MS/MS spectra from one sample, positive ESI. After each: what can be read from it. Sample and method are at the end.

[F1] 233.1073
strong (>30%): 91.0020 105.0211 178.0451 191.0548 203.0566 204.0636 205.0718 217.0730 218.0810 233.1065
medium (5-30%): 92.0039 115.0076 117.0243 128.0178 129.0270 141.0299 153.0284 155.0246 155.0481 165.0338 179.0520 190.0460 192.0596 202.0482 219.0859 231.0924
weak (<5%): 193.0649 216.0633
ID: Reads as calcium adduct ion (CaC10H20NONa+). Observed at 4.0 min.

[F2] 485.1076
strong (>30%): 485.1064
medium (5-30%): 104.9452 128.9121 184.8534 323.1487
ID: Likely inorganic or metal-containing ion. Observed at 5.8 min.

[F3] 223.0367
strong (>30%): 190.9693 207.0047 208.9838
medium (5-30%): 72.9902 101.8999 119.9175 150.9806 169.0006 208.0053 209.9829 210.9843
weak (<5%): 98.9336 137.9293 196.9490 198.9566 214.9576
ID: Likely inorganic or metal-containing ion. Observed at 4.1 min.

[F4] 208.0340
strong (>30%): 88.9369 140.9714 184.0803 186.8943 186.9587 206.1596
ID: Likely inorganic or metal-containing ion. Observed at 4.2 min.

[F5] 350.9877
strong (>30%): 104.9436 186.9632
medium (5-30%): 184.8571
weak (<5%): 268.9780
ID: Likely inorganic or metal-containing ion. Observed at 6.1 min.

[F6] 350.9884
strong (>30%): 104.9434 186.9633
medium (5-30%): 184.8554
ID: Likely inorganic or metal-containing ion. Observed at 5.9 min.

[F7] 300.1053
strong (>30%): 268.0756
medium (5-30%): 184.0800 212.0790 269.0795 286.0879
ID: Tentative formulas, best first: C17H15FNO3+ (50% of fragment height). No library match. Observed at 4.2 min.

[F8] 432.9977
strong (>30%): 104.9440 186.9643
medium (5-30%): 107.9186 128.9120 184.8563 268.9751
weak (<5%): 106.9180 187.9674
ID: Likely inorganic or metal-containing ion. Observed at 5.7 min.

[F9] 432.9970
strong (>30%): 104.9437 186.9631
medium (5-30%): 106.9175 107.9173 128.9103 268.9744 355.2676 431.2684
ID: Likely inorganic or metal-containing ion. Observed at 5.7 min.

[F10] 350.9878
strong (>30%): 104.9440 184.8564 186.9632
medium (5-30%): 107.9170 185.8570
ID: Likely inorganic or metal-containing ion. Observed at 6.3 min.

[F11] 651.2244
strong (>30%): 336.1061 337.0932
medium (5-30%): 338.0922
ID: Tentative formulas, best first: C38H35O10+ (94% of fragment height). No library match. Observed at 4.7 min.

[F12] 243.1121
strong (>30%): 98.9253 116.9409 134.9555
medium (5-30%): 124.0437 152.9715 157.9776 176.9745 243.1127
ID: Likely inorganic or metal-containing ion. Observed at 4.9 min.

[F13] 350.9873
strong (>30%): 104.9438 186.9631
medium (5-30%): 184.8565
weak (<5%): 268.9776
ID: Likely inorganic or metal-containing ion. Observed at 6.0 min.

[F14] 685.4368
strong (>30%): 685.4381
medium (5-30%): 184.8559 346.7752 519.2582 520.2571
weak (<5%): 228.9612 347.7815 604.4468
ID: Tentative composition C42H63NaO4P+. Another ion of the same compound would help confirm this. Observed at 6.3 min.

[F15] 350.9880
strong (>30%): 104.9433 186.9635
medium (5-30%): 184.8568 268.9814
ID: Likely inorganic or metal-containing ion. Observed at 6.0 min.

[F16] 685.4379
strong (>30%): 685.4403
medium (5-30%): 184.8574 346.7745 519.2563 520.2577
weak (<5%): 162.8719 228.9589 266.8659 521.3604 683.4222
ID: Composition C42H63NaO4P+; not identified further. Another ion of the same compound would help confirm this. Observed at 6.3 min.

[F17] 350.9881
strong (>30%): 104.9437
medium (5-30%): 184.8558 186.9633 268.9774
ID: Likely inorganic or metal-containing ion. Observed at 6.0 min.

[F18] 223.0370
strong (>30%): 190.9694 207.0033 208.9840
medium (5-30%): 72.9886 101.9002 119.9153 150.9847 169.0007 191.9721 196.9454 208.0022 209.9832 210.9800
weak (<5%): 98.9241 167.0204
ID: Likely inorganic or metal-containing ion. Observed at 4.0 min.

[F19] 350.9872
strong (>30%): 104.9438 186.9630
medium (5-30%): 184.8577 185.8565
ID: Likely inorganic or metal-containing ion. Observed at 6.0 min.

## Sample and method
Acquired on: impact HD
Run type: pooled QC
Data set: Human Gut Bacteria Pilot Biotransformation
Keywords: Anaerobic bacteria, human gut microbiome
